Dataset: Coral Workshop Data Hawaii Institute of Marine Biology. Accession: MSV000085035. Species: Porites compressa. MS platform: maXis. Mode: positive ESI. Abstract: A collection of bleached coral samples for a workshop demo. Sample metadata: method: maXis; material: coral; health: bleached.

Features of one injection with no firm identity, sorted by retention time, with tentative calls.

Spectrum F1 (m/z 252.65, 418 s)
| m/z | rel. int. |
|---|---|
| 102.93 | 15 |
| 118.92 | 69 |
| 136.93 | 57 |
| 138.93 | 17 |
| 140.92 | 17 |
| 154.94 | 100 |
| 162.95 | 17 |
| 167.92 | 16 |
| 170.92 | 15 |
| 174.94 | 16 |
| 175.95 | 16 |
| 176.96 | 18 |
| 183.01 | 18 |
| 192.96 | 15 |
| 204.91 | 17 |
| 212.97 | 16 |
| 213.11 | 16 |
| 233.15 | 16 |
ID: Likely inorganic or metal-containing ion.

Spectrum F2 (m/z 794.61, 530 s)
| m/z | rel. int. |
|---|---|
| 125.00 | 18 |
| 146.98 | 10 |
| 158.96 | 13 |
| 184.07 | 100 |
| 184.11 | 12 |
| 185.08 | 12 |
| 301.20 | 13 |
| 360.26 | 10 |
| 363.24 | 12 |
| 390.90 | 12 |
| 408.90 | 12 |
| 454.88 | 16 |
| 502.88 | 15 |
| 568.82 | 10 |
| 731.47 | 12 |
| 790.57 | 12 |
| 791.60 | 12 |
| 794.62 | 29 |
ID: Likely the lipid PC O-38:5 (C46H84NO7P, [M+H]+).

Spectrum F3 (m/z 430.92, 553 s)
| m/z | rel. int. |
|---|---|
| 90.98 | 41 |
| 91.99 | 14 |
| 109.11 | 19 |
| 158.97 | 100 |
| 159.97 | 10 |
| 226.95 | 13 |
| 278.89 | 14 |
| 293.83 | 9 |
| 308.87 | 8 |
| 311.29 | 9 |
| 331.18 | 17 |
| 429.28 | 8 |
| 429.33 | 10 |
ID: Likely inorganic or metal-containing ion.
